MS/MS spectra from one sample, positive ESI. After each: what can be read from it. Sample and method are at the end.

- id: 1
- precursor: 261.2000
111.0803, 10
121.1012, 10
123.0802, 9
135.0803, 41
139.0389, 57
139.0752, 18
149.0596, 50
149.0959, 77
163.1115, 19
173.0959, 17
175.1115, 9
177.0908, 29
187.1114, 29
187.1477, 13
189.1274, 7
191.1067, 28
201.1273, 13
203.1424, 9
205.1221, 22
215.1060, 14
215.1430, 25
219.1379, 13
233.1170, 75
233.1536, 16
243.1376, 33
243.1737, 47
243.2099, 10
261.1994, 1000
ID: No confident formula. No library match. Eluted at 11.9 min.

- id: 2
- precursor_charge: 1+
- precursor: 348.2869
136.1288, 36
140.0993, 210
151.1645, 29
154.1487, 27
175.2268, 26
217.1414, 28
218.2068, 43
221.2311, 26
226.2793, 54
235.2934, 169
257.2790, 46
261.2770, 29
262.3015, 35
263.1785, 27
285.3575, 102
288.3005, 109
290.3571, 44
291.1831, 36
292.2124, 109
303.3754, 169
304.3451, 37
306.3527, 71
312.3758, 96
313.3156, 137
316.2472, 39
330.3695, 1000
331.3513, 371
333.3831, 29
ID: Ion formula probably C20H39NNaO2+. Much of the strong signal is not assigned to this ion. Eluted at 11.8 min.

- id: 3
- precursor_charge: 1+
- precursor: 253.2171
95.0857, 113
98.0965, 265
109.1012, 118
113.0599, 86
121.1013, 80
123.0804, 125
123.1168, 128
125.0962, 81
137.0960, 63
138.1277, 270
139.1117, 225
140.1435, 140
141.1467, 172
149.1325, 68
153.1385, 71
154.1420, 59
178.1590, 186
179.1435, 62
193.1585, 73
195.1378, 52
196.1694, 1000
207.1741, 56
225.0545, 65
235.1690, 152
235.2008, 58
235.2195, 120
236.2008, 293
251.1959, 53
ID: Small ions: 149.1325 C11H17+, 123.1168 C9H15+, 121.1013 C9H13+, 109.1012 C8H13+, 95.0857 C7H11+. No confident formula. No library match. Eluted at 10.1 min.

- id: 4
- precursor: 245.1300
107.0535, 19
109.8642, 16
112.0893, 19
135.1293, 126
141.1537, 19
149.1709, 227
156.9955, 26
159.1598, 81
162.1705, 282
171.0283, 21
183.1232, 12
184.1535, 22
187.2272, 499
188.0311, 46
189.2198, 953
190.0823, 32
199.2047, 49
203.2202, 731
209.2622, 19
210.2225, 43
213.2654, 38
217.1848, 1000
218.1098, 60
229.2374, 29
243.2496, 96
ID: No confident formula. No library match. Eluted at 8.6 min.

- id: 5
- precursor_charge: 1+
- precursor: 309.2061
95.0855, 33
97.0648, 35
109.1012, 116 = C8H13+
119.0490, 160 = C8H7O+
121.1011, 40
123.0804, 44 = C8H11O+
123.1168, 45 = C9H15+
125.0959, 40
135.0800, 31
137.0959, 58 = C9H13O+
139.0753, 115 = C8H11O2+
140.1433, 157
149.0596, 30
149.1323, 56 = C11H17+
151.1479, 79 = C11H19+
153.0908, 29
167.1427, 48 = C11H19O+
187.0752, 32
195.1376, 1000 = C12H19O2+
207.1377, 134 = C13H19O2+
235.1329, 39
250.2164, 126
253.0848, 32
253.1414, 34
263.1069, 37
281.1168, 172
291.1953, 55 = C18H27O3+ (H2O lost)
309.2039, 347 = C18H29O4+ (precursor)
ID: Ion formula probably C18H29O4+. The call may need more than this one scan. Eluted at 8.9 min.

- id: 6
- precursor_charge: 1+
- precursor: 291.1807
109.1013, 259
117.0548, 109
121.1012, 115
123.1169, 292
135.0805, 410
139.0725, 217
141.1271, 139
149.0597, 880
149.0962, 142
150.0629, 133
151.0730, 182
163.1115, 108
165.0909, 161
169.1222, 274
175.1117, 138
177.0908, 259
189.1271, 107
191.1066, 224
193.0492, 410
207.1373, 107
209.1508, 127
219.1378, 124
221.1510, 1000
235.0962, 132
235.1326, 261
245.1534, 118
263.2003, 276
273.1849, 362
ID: Small ions: 123.1169 C9H15+, 117.0548 C5H9O3+, 109.1013 C8H13+. Tentative formulas, best first: C15H23N4O2+ 0.13. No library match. Eluted at 12.0 min.

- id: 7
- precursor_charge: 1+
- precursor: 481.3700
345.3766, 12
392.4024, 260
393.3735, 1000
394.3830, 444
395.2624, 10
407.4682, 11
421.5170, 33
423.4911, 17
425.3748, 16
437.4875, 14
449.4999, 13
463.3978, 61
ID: Tentative formulas, best first: C29H53O3S+ 0.15. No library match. Eluted at 10.8 min.

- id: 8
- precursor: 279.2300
95.0855, 59 = C7H11+
109.1011, 126 = C8H13+
121.1013, 96 = C9H13+
123.0802, 57 = C8H11O+
123.1167, 107 = C9H15+
125.0964, 47 = C8H13O+
137.0963, 45 = C9H13O+
137.1327, 62 = C10H17+
139.1117, 35 = C9H15O+
147.1172, 36 = C11H15+
149.0231, 143
149.0596, 175
149.1321, 55 = C11H17+
151.1109, 44 = C10H15O+
151.1481, 54 = C11H19+
163.1122, 60 = C11H15O+
163.1483, 38 = C12H19+
177.1283, 46 = C12H17O+
205.1213, 65
219.1732, 37 = C15H23O+ (C3H8O lost)
221.1527, 44 = C14H21O2+ (C4H10 lost)
233.1170, 189
233.1531, 101
243.2090, 54 = C18H27+ (2 H2O lost)
247.1317, 60
261.1848, 166
261.2208, 125 = C18H29O+ (H2O lost)
279.2314, 1000 = C18H31O2+ (precursor)
ID: Ion formula C18H31O2+; adduct and structure open. Eluted at 9.8 min.

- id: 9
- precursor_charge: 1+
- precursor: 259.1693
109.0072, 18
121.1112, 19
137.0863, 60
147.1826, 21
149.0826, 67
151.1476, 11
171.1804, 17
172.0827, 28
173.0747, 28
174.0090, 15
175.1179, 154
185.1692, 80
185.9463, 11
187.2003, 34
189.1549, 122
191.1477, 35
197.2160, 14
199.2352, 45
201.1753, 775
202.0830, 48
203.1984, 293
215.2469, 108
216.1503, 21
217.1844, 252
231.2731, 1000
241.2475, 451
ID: Ion formula C17H23O2+; adduct and structure open. This scan alone may not settle the call. Much of the strong signal is not assigned to this ion. Eluted at 10.9 min.

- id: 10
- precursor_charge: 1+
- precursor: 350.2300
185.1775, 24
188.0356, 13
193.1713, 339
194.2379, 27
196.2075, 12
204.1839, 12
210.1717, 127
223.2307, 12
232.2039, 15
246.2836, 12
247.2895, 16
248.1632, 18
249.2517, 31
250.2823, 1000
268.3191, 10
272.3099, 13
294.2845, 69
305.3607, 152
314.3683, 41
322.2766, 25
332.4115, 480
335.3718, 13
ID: Ion formula probably C20H32NO4+. This scan alone may not settle the call. Much of the strong signal is not assigned to this ion. Eluted at 9.7 min.

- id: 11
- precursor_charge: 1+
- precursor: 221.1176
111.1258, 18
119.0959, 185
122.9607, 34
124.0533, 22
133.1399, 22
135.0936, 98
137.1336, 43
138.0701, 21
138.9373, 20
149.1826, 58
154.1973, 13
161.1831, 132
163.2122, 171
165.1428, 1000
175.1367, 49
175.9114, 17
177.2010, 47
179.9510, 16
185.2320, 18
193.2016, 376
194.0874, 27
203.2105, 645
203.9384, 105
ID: Ion formula C13H17O3+; adduct and structure open. This scan alone may not settle the call. Much of the strong signal is not assigned to this ion. Eluted at 10.8 min.

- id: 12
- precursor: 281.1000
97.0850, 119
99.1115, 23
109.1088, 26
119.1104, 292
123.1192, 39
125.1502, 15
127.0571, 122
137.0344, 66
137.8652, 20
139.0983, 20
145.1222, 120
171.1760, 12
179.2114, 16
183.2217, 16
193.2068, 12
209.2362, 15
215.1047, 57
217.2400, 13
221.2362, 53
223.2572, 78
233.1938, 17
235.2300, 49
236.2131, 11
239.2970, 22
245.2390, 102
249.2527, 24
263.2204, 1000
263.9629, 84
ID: Ion formula C14H17O6+; adduct and structure open. This scan alone may not settle the call. Much of the strong signal is not assigned to this ion. Eluted at 7.7 min.

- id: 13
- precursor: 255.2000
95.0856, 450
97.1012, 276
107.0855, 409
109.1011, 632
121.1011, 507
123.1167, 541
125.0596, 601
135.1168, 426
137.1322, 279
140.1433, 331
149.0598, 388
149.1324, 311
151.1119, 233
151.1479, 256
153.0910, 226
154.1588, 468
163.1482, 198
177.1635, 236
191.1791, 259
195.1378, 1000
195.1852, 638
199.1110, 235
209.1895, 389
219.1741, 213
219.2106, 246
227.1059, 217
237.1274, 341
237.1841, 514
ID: No confident formula. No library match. Eluted at 11.9 min.

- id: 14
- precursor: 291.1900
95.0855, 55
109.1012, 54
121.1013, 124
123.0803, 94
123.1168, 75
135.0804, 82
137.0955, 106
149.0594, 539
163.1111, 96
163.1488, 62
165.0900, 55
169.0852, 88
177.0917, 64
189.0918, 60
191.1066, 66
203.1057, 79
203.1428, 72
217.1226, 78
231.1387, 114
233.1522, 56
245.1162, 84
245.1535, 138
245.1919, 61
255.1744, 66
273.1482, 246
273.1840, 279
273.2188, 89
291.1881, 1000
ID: Small ions: 163.1488 C12H19+, 123.1168 C9H15+, 121.1013 C9H13+, 109.1012 C8H13+, 95.0855 C7H11+. No confident formula. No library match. Eluted at 8.0 min.

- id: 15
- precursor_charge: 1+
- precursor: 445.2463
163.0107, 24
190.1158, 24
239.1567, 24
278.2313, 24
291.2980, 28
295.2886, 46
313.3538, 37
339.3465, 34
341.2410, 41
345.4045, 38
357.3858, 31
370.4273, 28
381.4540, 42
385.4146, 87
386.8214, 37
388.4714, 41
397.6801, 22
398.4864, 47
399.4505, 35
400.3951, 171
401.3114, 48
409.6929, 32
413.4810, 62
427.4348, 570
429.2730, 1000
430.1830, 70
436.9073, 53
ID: Likely siloxane background ion. This scan alone may not settle the call. Eluted at 9.7 min.

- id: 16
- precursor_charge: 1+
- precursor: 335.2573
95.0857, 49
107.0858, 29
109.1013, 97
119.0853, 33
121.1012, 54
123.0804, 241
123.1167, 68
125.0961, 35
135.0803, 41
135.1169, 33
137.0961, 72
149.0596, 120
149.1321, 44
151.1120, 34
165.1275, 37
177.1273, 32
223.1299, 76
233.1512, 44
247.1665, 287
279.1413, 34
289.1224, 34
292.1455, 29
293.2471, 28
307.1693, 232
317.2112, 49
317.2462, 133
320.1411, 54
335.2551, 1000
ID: Precursor loses H2O to 317.2462. Small ions: 151.1120 C10H15O+, 149.1321 C11H17+, 135.1169 C10H15+, 123.1167 C9H15+, 121.1012 C9H13+, 119.0853 C9H11+, 109.1013 C8H13+, 107.0858 C8H11+, 95.0857 C7H11+. No confident formula. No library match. Eluted at 10.3 min.

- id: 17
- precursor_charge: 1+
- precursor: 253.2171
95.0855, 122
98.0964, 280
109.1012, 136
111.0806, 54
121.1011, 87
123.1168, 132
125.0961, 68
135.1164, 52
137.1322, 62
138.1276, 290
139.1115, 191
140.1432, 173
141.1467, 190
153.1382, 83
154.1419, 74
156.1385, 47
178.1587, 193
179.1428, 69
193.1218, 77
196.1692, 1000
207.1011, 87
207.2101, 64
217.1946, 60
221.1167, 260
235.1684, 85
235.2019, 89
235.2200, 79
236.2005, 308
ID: Ion formula probably C16H29O2+. The call may need more than this one scan. Eluted at 11.7 min.

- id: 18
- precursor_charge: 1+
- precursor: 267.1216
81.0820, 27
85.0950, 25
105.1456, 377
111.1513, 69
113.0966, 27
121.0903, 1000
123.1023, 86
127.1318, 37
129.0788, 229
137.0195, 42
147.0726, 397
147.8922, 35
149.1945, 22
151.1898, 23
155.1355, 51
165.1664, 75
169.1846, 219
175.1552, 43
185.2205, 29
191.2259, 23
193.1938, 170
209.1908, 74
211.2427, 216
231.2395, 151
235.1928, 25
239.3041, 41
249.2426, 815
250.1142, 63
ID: Ion formula C14H19O5+; adduct and structure open. This scan alone may not settle the call. Much of the strong signal is not assigned to this ion. Eluted at 7.7 min.

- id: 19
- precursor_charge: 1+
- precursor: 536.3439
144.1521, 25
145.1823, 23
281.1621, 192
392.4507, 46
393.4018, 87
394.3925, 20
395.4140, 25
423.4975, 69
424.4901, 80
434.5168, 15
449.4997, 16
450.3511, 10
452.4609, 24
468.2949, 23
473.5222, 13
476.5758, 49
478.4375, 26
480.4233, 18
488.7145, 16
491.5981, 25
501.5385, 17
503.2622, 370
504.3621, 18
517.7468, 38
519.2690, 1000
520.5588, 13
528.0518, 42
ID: Likely siloxane background ion. This scan alone may not settle the call. Eluted at 11.0 min.

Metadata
Organism or sample type: Homo sapiens
MS platform: LTQ Orbitrap Velos
Sample metadata: time: 36 h; material: primary human airway epithelial cells; treatment: icMERS-CoV infection; method: lipidomics LC-MS/MS positive mode, HSS T3 column, LTQ Orbitrap Velos
Study: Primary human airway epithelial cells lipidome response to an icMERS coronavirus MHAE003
